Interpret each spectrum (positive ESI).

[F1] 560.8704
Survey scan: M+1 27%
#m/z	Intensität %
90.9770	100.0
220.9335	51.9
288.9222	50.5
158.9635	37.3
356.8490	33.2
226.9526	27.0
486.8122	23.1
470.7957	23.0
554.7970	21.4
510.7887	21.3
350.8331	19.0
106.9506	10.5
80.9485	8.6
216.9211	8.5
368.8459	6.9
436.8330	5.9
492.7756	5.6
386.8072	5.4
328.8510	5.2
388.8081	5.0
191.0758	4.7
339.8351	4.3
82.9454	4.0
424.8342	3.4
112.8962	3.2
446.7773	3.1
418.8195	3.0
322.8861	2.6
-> Likely inorganic or metal-containing ion. It comes off at 1.1 min. Collision energy 30.

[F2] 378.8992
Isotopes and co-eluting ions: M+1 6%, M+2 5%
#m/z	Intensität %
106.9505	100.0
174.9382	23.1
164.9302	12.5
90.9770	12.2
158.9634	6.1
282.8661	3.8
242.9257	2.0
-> Likely inorganic or metal-containing ion. It comes off at 1.1 min. Collision energy 30.

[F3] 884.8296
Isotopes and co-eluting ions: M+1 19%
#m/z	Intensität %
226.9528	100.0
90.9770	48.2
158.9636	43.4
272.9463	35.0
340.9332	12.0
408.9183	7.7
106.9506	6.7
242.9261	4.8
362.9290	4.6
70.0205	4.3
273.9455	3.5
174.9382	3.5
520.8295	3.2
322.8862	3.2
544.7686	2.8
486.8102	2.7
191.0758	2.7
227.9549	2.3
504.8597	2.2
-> Reads as salt cluster ion (C12H23O24S2PNa7K2+). It comes off at 1.1 min. Collision energy 30.

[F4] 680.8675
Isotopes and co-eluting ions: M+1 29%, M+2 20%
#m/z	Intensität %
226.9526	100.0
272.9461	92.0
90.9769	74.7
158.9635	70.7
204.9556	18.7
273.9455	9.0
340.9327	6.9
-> Likely inorganic or metal-containing ion. It comes off at 1.1 min. Collision energy 30.

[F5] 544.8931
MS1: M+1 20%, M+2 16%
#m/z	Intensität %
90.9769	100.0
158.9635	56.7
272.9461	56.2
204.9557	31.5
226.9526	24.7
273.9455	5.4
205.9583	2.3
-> Likely inorganic or metal-containing ion. It comes off at 1.1 min. Collision energy 30.

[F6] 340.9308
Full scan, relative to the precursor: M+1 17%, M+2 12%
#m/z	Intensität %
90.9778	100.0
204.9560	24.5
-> Likely inorganic or metal-containing ion. It comes off at 1.1 min. Collision energy 30.

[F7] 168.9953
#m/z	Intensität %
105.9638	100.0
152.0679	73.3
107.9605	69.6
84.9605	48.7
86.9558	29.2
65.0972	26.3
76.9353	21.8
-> Likely inorganic or metal-containing ion. It comes off at 1.1 min. Collision energy 30.

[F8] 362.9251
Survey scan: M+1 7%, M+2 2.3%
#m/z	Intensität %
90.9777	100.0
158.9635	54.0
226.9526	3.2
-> Reads as salt cluster ion (C5H5O10Na6+). It comes off at 1.1 min. Collision energy 30.

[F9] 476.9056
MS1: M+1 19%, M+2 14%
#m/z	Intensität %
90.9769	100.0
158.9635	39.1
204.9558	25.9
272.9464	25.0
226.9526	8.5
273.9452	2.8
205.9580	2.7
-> Likely inorganic or metal-containing ion. It comes off at 1.1 min. Collision energy 30.

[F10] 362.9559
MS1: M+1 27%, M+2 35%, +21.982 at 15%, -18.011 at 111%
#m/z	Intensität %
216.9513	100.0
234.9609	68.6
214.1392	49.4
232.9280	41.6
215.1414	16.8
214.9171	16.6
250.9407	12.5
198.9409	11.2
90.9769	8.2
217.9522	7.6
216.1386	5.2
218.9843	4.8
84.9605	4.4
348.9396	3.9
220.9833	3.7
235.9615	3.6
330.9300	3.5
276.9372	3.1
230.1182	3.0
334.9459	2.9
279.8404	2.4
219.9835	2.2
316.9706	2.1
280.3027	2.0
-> Likely inorganic or metal-containing ion. It comes off at 1.0 min. Collision energy 30.

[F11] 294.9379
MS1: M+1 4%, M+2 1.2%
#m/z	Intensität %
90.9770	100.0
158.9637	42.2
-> Likely inorganic or metal-containing ion. It comes off at 1.1 min. Collision energy 30.

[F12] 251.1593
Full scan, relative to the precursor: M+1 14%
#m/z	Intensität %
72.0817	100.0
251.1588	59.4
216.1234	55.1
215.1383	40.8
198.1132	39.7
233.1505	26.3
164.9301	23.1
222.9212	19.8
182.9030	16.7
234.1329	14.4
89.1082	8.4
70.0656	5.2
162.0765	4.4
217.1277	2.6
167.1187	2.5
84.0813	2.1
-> Neutral losses: H2O to 233.1505, H2O + NH3 to 216.1234. Low-mass fragments fit 70.0656 C4H8N+. It comes off at 1.1 min. Collision energy 30.

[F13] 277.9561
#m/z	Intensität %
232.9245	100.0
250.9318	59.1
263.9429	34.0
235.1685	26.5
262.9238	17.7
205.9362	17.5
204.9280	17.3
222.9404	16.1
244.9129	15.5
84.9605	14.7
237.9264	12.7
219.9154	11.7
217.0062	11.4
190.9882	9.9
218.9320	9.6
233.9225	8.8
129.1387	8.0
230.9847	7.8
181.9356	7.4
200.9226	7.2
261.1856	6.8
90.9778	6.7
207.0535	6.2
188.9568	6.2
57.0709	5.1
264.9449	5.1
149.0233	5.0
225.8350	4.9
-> Likely inorganic or metal-containing ion. It comes off at 1.0 min. Collision energy 30.

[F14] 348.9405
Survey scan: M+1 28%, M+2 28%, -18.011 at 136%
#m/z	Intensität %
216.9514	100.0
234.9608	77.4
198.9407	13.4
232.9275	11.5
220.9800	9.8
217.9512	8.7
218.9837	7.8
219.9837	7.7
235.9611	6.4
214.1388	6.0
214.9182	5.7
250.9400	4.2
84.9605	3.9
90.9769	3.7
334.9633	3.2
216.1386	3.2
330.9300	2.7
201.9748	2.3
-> Likely inorganic or metal-containing ion. It comes off at 1.0 min. Collision energy 30.

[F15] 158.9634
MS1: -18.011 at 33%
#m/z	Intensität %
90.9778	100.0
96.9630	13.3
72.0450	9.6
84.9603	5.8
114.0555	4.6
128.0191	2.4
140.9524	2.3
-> Likely inorganic or metal-containing ion. It comes off at 1.1 min. Collision energy 30.

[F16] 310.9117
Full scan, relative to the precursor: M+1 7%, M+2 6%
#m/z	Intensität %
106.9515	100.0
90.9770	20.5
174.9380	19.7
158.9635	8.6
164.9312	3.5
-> Likely inorganic or metal-containing ion. It comes off at 1.1 min. Collision energy 30.

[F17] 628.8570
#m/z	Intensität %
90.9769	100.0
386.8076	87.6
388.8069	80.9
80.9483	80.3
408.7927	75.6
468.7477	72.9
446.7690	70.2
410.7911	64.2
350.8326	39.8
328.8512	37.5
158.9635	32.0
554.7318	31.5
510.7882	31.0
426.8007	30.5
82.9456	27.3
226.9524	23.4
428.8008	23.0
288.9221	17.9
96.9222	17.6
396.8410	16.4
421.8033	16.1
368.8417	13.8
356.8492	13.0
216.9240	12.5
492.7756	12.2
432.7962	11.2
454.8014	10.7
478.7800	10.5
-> Likely inorganic or metal-containing ion. It comes off at 1.1 min. Collision energy 30.

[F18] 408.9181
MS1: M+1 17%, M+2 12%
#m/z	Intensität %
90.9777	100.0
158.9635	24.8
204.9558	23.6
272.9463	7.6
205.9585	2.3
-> Likely inorganic or metal-containing ion. It comes off at 1.1 min. Collision energy 30.

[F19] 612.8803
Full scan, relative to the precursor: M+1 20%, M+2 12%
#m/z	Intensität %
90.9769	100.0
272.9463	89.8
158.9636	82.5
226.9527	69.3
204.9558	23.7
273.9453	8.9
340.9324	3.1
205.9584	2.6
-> Likely inorganic or metal-containing ion. It comes off at 1.1 min. Collision energy 30.

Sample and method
Source: Homo sapiens
MS platform: Agilent 6545 QTOF
Material: breast cancer cells
Genotype: KDM2B knockdown (shKDM2B)
Extract: 80% methanol
Strain: MDA-MB-231
Run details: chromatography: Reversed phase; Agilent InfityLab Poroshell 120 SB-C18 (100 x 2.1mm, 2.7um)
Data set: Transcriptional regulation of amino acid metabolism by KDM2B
